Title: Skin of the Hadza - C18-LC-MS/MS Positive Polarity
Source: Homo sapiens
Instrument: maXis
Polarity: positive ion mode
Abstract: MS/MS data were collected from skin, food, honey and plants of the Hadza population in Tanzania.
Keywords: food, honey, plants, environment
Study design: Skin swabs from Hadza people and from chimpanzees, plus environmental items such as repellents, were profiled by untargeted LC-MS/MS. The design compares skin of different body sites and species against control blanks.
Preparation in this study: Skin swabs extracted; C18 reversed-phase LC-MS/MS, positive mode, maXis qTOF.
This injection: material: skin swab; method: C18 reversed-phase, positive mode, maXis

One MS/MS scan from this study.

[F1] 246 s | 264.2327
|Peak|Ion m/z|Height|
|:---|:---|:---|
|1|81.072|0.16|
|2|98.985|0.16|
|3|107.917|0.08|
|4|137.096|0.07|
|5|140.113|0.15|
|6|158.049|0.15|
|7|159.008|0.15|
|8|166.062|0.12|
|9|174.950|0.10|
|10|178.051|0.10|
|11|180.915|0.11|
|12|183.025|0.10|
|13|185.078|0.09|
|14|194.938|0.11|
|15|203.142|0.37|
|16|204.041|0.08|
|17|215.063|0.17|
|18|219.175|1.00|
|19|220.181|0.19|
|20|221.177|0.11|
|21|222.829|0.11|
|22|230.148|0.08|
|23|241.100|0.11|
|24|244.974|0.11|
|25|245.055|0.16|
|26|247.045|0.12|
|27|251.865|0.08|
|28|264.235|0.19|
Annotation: C17H30NO+; most likely C17H29NO as [M+H]+. No structure assigned. Much of the strong signal is not assigned to this ion.
